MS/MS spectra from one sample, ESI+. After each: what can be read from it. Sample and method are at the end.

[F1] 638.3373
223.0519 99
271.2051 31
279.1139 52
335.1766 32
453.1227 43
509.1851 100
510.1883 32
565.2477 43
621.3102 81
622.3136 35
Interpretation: [M+NH4]+ of C33H50O7P2; best candidate, uncertain: CC(C)(C)c1ccc(OP2OCC3(CO2)COP(=O)(Oc2ccc(C(C)(C)C)cc2C(C)(C)C)OC3)c(C(C)(C)C)c1. Observed at 8.4 min.
Peaks: 223.0519 C11H12O3P+; 271.2051 C19H27O+; 453.1227 C21H27O7P2+; 509.1851 C25H35O7P2+; 565.2477 C29H43O7P2+ (loss of C4H11N); 621.3102 C33H51O7P2+ (loss of NH3)
Possible structures for C33H50O7P2 [M+NH4]+ (probability): CC(C)(C)c1ccc(OP2OCC3(CO2)COP(=O)(Oc2ccc(C(C)(C)C)cc2C(C)(C)C)OC3)c(C(C)(C)C)c1 (0.55); something else (0.45)

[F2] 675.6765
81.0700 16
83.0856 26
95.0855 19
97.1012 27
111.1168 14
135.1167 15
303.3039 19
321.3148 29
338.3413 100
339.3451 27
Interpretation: Tentatively the lipid FA 22:1 amide (C22H43NO, [2M+H]+). This ion alone may not settle the call. Observed at 8.5 min.
Peaks: 81.0700 C6H9+; 83.0856 C6H11+; 95.0855 C7H11+; 97.1012 C7H13+; 111.1168 C8H15+; 303.3039 C22H39+; 321.3148 C22H41O+; 338.3413 C22H44NO+

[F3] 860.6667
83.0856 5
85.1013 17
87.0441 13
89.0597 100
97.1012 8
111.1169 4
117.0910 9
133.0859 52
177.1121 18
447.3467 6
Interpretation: Tentatively CCCCCCCCCCCCCCCCCCOCCOCCOCCOCCOCCOCCOCCOCCOCCOCCOCCOCCOCCO or a related isomer (C44H90O14, [M+NH4]+). Class: Organooxygen compounds. Observed at 8.4 min.
Peaks: 83.0856 C6H11+; 85.1013 C6H13+; 87.0441 C4H7O2+; 89.0597 C4H9O2+; 97.1012 C7H13+; 111.1169 C8H15+; 117.0910 C6H13O2+; 133.0859 C6H13O3+; 177.1121 C8H17O4+; 447.3467 C28H47O4+
Possible structures for C44H90O14 [M+NH4]+ (probability): CCCCCCCCCCCCCCCCCCOCCOCCOCCOCCOCCOCCOCCOCCOCCOCCOCCOCCOCCO (0.59); something else (0.41)

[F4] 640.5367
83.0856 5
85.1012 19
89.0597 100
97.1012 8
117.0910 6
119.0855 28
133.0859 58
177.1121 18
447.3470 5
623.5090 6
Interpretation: Tentatively CCCCCCCCCCCCCCCCCCOCCOCCOCCOCCOCCOCCOCCOCCO or a related isomer (C34H70O9, [M+NH4]+). Observed at 8.5 min.
Peaks: 83.0856 C6H11+; 85.1012 C6H13+; 97.1012 C7H13+; 117.0910 C6H13O2+; 119.0855 C9H11+; 623.5090 C34H71O9+ (loss of NH3)
Possible structures for C34H70O9 [M+NH4]+ (probability): CCCCCCCCCCCCCCCCCCOCCOCCOCCOCCOCCOCCOCCOCCO (0.62); something else (0.38)

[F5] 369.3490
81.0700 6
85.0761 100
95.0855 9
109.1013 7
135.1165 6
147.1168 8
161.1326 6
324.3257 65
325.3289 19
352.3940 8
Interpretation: Ion formula probably C27H45+. A better scan would help confirm this. Some main peaks are unassigned, so the spectrum may be mixed. Observed at 8.3 min.

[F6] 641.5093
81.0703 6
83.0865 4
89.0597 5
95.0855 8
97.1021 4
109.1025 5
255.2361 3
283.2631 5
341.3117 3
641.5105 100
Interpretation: Small ions: 97.1021 C7H13+, 95.0855 C7H11+, 89.0597 C4H9O2+, 83.0865 C6H11+, 81.0703 C6H9+. Observed at 8.3 min.

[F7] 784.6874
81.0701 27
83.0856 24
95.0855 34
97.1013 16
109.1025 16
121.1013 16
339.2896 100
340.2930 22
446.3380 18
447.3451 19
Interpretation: Small ions: 97.1013 C7H13+, 95.0855 C7H11+, 83.0856 C6H11+, 81.0701 C6H9+. Observed at 8.5 min.

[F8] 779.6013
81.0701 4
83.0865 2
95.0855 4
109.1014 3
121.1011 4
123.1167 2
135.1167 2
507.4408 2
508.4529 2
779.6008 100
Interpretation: Small ions: 109.1014 C8H13+, 95.0855 C7H11+, 83.0865 C6H11+, 81.0701 C6H9+. Observed at 8.5 min.

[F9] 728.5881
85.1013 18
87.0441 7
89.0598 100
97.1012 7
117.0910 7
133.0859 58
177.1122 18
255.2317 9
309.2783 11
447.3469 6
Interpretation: Tentatively CCCCCCCCCCCCCCCCCCOCCOCCOCCOCCOCCOCCOCCOCCOCCOCCO or a related isomer (C38H78O11, [M+NH4]+). Observed at 8.5 min.
Peaks: 85.1013 C6H13+; 87.0441 C4H7O2+; 97.1012 C7H13+; 117.0910 C6H13O2+; 255.2317 C16H31O2+; 309.2783 C20H37O2+
Possible structures for C38H78O11 [M+NH4]+ (probability): CCCCCCCCCCCCCCCCCCOCCOCCOCCOCCOCCOCCOCCOCCOCCOCCO (0.52); something else (0.48)

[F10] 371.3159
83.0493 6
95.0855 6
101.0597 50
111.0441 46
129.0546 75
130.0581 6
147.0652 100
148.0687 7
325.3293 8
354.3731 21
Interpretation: [M+H]+ of C22H42O4, probably Di(2-ethylhexyl) adipate, CCCCC(CC)COC(=O)CCCCC(=O)OCC(CC)CCCC. Observed at 8.4 min.
Peaks: 83.0493 C5H7O+; 95.0855 C7H11+; 101.0597 C5H9O2+; 111.0441 C6H7O2+; 129.0546 C6H9O3+; 147.0652 C6H11O4+
Possible structures for C22H42O4 [M+H]+ (probability): Di(2-ethylhexyl) adipate, CCCCC(CC)COC(=O)CCCCC(=O)OCC(CC)CCCC (0.84); something else (0.16)

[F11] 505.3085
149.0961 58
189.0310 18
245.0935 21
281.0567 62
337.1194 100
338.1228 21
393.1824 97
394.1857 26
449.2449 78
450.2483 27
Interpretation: Mass differences fit C4H8 to 449.2449. Observed at 8.4 min.

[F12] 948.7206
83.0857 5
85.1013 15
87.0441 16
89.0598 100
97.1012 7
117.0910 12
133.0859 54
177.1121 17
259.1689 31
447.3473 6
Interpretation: C48H102NO16+; most likely C48H98O16 as [M+NH4]+. No structure assigned. Observed at 8.4 min.
Peaks: 83.0857 C6H11+; 85.1013 C6H13+; 87.0441 C4H7O2+; 89.0598 C4H9O2+; 97.1012 C7H13+; 117.0910 C6H13O2+; 133.0859 C6H13O3+; 177.1121 C8H17O4+; 259.1689 C17H23O2+; 447.3473 C28H47O4+
Possible structures for C48H98O16 [M+NH4]+ (probability): CCCCCCCCCCCCCCCCCCOCCOCCOCCOCCOCCOCCOCCOCCOCCOCCOCCOCCOCCOCCOCCO (0.48); something else (0.52)

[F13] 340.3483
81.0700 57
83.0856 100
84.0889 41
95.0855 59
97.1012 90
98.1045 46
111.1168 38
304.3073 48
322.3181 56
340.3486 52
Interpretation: Small ions: 111.1168 C8H15+, 97.1012 C7H13+, 95.0855 C7H11+, 83.0856 C6H11+, 81.0700 C6H9+. Observed at 8.5 min.

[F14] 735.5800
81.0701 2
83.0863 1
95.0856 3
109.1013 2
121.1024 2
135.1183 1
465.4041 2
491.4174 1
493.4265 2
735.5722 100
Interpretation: Small ions: 109.1013 C8H13+, 95.0856 C7H11+, 83.0863 C6H11+, 81.0701 C6H9+. Observed at 8.5 min.

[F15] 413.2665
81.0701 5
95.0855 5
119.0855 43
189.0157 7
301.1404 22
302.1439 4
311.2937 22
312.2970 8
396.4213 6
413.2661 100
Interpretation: Ion formula probably C24H38NaO4+. Observed at 8.4 min.
Peaks: 81.0701 C6H9+; 95.0855 C7H11+; 119.0855 C9H11+; 189.0157 C8H6NaO4+; 301.1404 C16H22NaO4+; 413.2661 C24H38NaO4+ precursor
Possible structures for C24H38O4 [M+Na]+ (probability): Diisooctyl phthalate, CC(C)CCCCCOC(=O)c1ccccc1C(=O)OCCCCCC(C)C (0.11); something else (0.89)

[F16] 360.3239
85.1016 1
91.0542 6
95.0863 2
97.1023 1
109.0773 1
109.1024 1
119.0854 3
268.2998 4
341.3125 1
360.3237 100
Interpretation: Tentatively the lipid FA 22:1 amide (C22H43NO, [M+Na]+). This ion alone may not settle the call. Observed at 8.5 min.
Peaks: 85.1016 C6H13+; 91.0542 C7H7+; 95.0863 C7H11+; 97.1023 C7H13+; 119.0854 C9H11+; 268.2998 C18H38N+ (loss of C4H5NaO); 360.3237 C22H43NNaO+ precursor

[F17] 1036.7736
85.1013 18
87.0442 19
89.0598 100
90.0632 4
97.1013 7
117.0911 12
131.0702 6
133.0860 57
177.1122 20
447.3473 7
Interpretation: C52H110NO18+; most likely C52H106O18 as [M+NH4]+. No structure assigned. Observed at 8.3 min.
Peaks: 85.1013 C6H13+; 87.0442 C4H7O2+; 89.0598 C4H9O2+; 97.1013 C7H13+; 117.0911 C6H13O2+; 131.0702 C6H11O3+; 133.0860 C6H13O3+; 177.1122 C8H17O4+; 447.3473 C28H47O4+
Possible structures for C52H106O18 [M+NH4]+ (probability): CCCCCCCCCCCCCCCCCCOCCOCCOCCOCCOCCOCCOCCOCCOCCOCCOCCOCCOCCOCCOCCOCCOCCO (0.48); something else (0.52)

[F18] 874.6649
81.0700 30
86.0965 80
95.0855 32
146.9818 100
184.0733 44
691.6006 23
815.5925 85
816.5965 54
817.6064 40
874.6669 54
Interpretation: Mass differences fit C3H9N to 815.5925. Small ions: 95.0855 C7H11+, 86.0965 C5H12N+, 81.0700 C6H9+. Observed at 8.3 min.

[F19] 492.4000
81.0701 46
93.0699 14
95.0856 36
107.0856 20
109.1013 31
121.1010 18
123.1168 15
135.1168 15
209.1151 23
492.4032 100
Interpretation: Small ions: 109.1013 C8H13+, 107.0856 C8H11+, 95.0856 C7H11+, 93.0699 C7H9+, 81.0701 C6H9+. Observed at 8.3 min.

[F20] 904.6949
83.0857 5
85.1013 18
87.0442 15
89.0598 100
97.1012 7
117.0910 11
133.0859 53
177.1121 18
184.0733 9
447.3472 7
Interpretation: C46H98NO15+; most likely C46H94O15 as [M+NH4]+. No structure assigned. Observed at 8.4 min.
Peaks: 83.0857 C6H11+; 85.1013 C6H13+; 87.0442 C4H7O2+; 89.0598 C4H9O2+; 97.1012 C7H13+; 117.0910 C6H13O2+; 133.0859 C6H13O3+; 177.1121 C8H17O4+; 447.3472 C28H47O4+
Possible structures for C46H94O15 [M+NH4]+ (probability): CCCCCCCCCCCCCCCCCCOCCOCCOCCOCCOCCOCCOCCOCCOCCOCCOCCOCCOCCOCCO (0.48); something else (0.52)

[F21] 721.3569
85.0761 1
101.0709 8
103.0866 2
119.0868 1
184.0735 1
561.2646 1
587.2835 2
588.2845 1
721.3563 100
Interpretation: Small ions: 103.0866 C4H11N2O+, 101.0709 C4H9N2O+, 85.0761 C4H9N2+. Observed at 8.4 min.

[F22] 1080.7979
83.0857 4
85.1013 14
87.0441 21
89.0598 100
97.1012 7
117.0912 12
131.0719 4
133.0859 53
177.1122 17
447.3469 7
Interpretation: C54H114NO19+; most likely C54H110O19 as [M+NH4]+. No structure assigned. Class: Organooxygen compounds. Observed at 8.3 min.
Peaks: 83.0857 C6H11+; 85.1013 C6H13+; 87.0441 C4H7O2+; 89.0598 C4H9O2+; 97.1012 C7H13+; 117.0912 C6H13O2+; 133.0859 C6H13O3+; 177.1122 C8H17O4+; 447.3469 C28H47O4+
Possible structures for C54H110O19 [M+NH4]+ (probability): CCCCCCCCCCCCCCCCCCOCCOCCOCCOCCOCCOCCOCCOCCOCCOCCOCCOCCOCCOCCOCCOCCOCCOCCO (0.48); something else (0.52)

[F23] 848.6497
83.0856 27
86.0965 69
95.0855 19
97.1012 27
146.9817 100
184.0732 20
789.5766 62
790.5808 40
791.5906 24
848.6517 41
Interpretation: Ion formula probably C48H92NNaO7P+. Observed at 8.3 min.
Peaks: 83.0856 C6H11+; 86.0965 C5H12N+; 95.0855 C7H11+; 97.1012 C7H13+; 146.9817 C2H5NaO4P+; 789.5766 C45H83NaO7P+ (loss of C3H9N); 790.5808 C45H84NaO7P+•; 791.5906 C45H85NaO7P+ (loss of C3H7N); 848.6517 C48H92NNaO7P+ precursor

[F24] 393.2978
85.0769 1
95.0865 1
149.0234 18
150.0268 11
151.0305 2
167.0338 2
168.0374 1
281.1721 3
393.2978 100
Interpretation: The ion is C22H42NaO4+. Observed at 8.4 min.

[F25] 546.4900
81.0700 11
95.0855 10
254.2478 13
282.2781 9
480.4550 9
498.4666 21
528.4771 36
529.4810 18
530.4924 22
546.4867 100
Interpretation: Ion formula probably C35H64NO3+. A better scan would help confirm this. Observed at 8.4 min.
Peaks: 81.0700 C6H9+; 95.0855 C7H11+; 254.2478 C16H32NO+; 282.2781 C18H36NO+; 480.4550 C34H58N+ (loss of CH6O3); 498.4666 C34H60NO+ (loss of CH4O2); 528.4771 C35H62NO2+ (loss of H2O); 546.4867 C35H64NO3+ precursor

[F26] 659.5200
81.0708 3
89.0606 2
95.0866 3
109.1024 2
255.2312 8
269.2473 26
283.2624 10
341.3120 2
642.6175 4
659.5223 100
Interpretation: Small ions: 95.0866 C7H11+, 89.0606 C4H9O2+, 81.0708 C6H9+. Observed at 8.3 min.

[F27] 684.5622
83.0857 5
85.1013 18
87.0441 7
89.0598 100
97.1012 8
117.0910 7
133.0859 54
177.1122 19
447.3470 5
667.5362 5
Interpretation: Tentatively CCCCCCCCCCCCCCCCCCOCCOCCOCCOCCOCCOCCOCCOCCOCCO or a related isomer (C36H74O10, [M+NH4]+). Observed at 8.5 min.
Peaks: 83.0857 C6H11+; 85.1013 C6H13+; 87.0441 C4H7O2+; 97.1012 C7H13+; 117.0910 C6H13O2+; 667.5362 C36H75O10+ (loss of NH3)
Possible structures for C36H74O10 [M+NH4]+ (probability): CCCCCCCCCCCCCCCCCCOCCOCCOCCOCCOCCOCCOCCOCCOCCO (0.53); something else (0.47)

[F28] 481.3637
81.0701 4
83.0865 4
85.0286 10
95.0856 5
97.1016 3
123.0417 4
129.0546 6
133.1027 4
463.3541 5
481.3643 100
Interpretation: Ion formula probably C30H50NaO3+. Observed at 8.3 min.
Peaks: 81.0701 C6H9+; 83.0865 C6H11+; 85.0286 C4H5O2+; 95.0856 C7H11+; 97.1016 C7H13+; 123.0417 C5H8NaO2+; 129.0546 C6H9O3+; 463.3541 C30H48NaO2+ (loss of H2O); 481.3643 C30H50NaO3+ precursor

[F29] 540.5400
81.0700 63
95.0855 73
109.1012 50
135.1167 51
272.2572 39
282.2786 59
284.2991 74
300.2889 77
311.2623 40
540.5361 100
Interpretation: Small ions: 109.1012 C8H13+, 95.0855 C7H11+, 81.0700 C6H9+. Observed at 8.5 min.

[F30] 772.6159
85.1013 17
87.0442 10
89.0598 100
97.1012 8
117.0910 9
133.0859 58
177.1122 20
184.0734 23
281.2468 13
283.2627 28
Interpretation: Tentatively CCCCCCCCCCCCCCCCCCOCCOCCOCCOCCOCCOCCOCCOCCOCCOCCOCCO or a related isomer (C40H82O12, [M+NH4]+). Observed at 8.5 min.
Peaks: 85.1013 C6H13+; 87.0442 C4H7O2+; 89.0598 C4H9O2+; 97.1012 C7H13+; 117.0910 C6H13O2+; 133.0859 C6H13O3+; 177.1122 C8H17O4+; 184.0734 C9H12O4+•; 281.2468 C18H33O2+; 283.2627 C18H35O2+
Possible structures for C40H82O12 [M+NH4]+ (probability): CCCCCCCCCCCCCCCCCCOCCOCCOCCOCCOCCOCCOCCOCCOCCOCCOCCO (0.54); something else (0.46)

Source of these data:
Listed for the study as a whole: Homo sapiens, Propionibacterium acnes
Mass spectrometer: Q Exactive
Study design: Hair follicle extracts were analysed to detect propimycin, a cyclic peptide potentially produced by Propionibacterium acnes in skin pores. Untargeted LC-MS was combined with targeted analysis. Samples include patient follicle extracts, colony samples, blanks and standards.
Preparation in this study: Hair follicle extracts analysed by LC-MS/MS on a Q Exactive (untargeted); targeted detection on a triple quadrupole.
Dataset: hair follicles propimycin detection
Tags: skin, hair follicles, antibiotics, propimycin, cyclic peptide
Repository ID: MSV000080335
